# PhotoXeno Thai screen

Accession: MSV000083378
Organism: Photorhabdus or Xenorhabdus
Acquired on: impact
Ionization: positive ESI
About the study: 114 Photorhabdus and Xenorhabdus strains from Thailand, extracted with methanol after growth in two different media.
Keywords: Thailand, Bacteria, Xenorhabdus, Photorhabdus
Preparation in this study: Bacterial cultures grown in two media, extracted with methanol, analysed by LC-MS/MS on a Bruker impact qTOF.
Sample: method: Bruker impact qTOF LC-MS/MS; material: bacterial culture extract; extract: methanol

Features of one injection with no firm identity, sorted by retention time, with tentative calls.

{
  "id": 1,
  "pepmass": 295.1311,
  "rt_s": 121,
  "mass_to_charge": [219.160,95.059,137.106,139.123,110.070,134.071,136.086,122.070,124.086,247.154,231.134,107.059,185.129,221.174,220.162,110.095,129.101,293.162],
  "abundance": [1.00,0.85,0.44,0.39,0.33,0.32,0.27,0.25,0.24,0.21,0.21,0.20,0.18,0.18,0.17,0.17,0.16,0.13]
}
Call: Small ions: 139.123 C8H15N2+. Formula: undetermined. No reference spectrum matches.

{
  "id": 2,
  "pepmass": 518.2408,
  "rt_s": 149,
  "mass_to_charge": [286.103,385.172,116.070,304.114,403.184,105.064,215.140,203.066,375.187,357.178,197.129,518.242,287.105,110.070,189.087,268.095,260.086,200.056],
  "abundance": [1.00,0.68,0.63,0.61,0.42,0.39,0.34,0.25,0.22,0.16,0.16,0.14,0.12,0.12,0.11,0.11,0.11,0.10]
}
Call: Small ions: 116.070 C5H10NO2+. Formula: undetermined. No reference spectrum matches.

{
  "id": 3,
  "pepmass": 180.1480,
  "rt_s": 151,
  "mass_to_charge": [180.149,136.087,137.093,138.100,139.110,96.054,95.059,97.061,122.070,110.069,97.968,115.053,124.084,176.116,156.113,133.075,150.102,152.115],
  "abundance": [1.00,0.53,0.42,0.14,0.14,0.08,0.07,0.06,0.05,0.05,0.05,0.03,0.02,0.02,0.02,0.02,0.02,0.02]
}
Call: C10H18N3+; most likely C10H17N3 as [M+H]+. No structure assigned. Estimated probability 0.83.
Peak assignments: 95.059 C5H7N2+ loss of C5H11N; 96.054 C4H6N3+ loss of C6H12; 110.069 C5H8N3+ loss of C5H10; 122.070 C6H8N3+ loss of C4H10; 136.087 C7H10N3+ loss of C3H8; 138.100 C7H12N3+ loss of C3H6; 180.149 C10H18N3+ precursor

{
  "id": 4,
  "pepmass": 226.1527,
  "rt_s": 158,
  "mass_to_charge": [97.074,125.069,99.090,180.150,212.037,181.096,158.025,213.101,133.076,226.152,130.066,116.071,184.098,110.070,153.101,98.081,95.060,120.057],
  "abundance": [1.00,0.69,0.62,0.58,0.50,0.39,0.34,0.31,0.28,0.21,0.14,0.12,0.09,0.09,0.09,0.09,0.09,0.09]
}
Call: Mass differences fit C2H7N to 181.096, CH2O2 to 180.150. Formula candidates: C11H20N3O2+ 0.87. Top candidate: [M+H]+ of C11H19N3O2. If C11H20N3O2+: main product ions: 181.096 C9H13N2O2+, 180.150 C10H18N3+, 153.101 C8H13N2O+, 133.076 C8H9N2+, 130.066 C9H8N+, 125.069 C6H9N2O+, 116.071 C5H10NO2+, 110.070 C5H8N3+, 99.090 C5H11N2+, 97.074 C5H9N2+, 95.060 C5H7N2+. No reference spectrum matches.

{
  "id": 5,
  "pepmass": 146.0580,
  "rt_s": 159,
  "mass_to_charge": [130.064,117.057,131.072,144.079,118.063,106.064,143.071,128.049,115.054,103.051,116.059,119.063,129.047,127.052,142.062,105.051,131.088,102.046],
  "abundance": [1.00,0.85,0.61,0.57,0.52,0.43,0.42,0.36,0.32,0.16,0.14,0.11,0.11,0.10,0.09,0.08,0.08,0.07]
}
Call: Ion formula C9H8NO+; adduct and structure open. Possibly formed in the source.

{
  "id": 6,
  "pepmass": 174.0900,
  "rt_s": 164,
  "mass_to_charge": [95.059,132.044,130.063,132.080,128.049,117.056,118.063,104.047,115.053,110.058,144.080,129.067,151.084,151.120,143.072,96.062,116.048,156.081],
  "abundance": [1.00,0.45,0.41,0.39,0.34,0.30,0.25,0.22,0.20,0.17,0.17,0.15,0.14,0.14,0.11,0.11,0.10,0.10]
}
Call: C11H12NO+; most likely C11H11NO as [M+H]+. No structure assigned. Estimated probability 0.85.
Ranked candidates for C11H11NO [M+H]+: Pyroquilon, O=C1CCc2cccc3c2N1CC3 (0.24); Louisianin C, C=CCc1cncc2c1C(=O)CC2 (0.04); none of these (0.72)
Peak assignments: 104.047 C7H6N+ loss of C4H6O; 110.058 C6H8NO+ loss of C5H4; 115.053 C9H7+ loss of C2H5NO; 116.048 C8H6N+ loss of C3H6O; 118.063 C8H8N+ loss of C3H4O; 128.049 C9H6N+ loss of C2H6O; 130.063 C9H8N+ loss of C2H4O; 132.044 C8H6NO+ loss of C3H6; 132.080 C9H10N+ loss of C2H2O; 144.080 C10H10N+ loss of CH2O; 156.081 C11H10N+ loss of H2O

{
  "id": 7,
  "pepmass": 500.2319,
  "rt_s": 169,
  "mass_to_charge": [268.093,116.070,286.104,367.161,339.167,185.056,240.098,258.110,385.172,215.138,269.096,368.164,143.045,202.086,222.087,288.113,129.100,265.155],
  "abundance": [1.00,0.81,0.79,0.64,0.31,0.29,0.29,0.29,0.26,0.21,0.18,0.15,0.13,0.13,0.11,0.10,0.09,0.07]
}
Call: Small ions: 116.070 C5H10NO2+. Formula: undetermined. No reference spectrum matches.

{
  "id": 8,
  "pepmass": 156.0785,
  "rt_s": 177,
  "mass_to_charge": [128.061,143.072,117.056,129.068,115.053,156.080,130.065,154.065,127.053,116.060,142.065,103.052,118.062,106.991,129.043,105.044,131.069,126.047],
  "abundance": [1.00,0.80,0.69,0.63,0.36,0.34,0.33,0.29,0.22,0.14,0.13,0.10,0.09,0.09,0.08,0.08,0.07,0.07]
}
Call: Tentative composition C11H10N+. This scan alone may not settle the call. Estimated probability 0.81.
Peak assignments: 103.052 C8H7+ loss of C3H3N; 115.053 C9H7+ loss of C2H3N; 127.053 C10H7+ loss of CH3N; 129.068 C10H9+ loss of HCN; 142.065 C10H8N+ loss of CH2; 156.080 C11H10N+ precursor

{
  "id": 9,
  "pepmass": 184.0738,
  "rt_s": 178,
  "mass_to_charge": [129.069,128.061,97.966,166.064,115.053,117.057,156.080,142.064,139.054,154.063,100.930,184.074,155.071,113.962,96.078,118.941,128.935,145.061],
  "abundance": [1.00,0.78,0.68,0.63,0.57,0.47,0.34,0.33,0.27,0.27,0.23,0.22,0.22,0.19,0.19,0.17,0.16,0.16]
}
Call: Tentative composition C12H10NO+. This scan alone may not settle the call. Estimated probability 0.66.
Peak assignments: 115.053 C9H7+ loss of C3H3NO; 129.069 C10H9+ loss of C2HNO; 139.054 C11H7+ loss of CH3NO; 142.064 C10H8N+ loss of C2H2O; 154.063 C11H8N+ loss of CH2O; 156.080 C11H10N+ loss of CO; 166.064 C12H8N+ loss of H2O; 184.074 C12H10NO+ precursor

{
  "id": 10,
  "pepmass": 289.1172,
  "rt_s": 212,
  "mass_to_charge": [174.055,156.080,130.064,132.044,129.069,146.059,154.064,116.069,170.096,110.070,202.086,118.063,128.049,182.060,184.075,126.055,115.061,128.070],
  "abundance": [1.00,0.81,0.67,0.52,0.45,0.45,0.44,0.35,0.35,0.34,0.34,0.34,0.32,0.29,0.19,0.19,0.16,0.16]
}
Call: Formula candidates: C15H17N2O4+ 0.57. Top candidate: [M+H]+ of C15H16N2O4. If C15H17N2O4+: peaks explained: 202.086 C12H12NO2+, 184.075 C12H10NO+, 182.060 C12H8NO+, 174.055 C10H8NO2+, 170.096 C12H12N+, 156.080 C11H10N+, 154.064 C11H8N+, 146.059 C9H8NO+, 132.044 C8H6NO+, 130.064 C9H8N+, 129.069 C10H9+, 128.070 C6H10NO2+, 128.049 C9H6N+, 126.055 C6H8NO2+, 118.063 C8H8N+, 116.069 C5H10NO2+. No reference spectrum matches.

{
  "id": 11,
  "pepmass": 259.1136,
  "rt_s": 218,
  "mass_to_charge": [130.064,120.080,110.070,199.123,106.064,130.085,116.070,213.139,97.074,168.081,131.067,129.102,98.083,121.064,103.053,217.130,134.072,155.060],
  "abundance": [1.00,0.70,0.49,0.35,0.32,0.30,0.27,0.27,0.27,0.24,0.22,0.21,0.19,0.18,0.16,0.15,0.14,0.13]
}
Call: Small ions: 116.070 C5H10NO2+. Formula: undetermined. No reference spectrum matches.

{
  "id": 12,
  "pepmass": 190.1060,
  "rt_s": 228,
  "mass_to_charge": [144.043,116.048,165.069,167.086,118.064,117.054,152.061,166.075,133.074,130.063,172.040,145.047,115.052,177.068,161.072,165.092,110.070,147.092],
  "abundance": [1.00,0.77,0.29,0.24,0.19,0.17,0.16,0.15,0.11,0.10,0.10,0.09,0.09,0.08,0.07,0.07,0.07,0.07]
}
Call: Tentative composition C8H16NO4+. Another ion of the same compound would help confirm this.

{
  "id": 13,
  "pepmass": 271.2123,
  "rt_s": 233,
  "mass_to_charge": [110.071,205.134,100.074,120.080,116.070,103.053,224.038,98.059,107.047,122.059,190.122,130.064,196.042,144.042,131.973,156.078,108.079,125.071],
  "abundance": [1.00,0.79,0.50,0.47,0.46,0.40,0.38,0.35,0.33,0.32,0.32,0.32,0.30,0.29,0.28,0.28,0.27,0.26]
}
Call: Small ions: 116.070 C5H10NO2+. Formula: undetermined. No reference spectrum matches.

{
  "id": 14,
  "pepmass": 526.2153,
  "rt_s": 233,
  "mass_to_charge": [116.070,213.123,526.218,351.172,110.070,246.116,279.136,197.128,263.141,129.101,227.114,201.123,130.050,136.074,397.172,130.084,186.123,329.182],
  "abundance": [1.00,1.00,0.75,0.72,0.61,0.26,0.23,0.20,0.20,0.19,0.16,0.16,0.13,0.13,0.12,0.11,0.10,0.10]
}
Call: Mass differences fit C5H7NO3 to 397.172. Small ions: 116.070 C5H10NO2+. Formula: undetermined. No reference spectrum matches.

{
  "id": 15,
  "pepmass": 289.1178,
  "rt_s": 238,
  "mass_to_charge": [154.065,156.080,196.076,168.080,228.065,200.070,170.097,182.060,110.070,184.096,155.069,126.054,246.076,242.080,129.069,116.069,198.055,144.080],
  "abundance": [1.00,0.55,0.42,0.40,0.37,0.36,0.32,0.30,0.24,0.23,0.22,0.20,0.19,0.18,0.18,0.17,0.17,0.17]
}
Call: Mass differences fit C3H9NO2 to 198.055. Small ions: 116.069 C5H10NO2+. Formula candidates: C15H17N2O4+ 0.15. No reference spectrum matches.
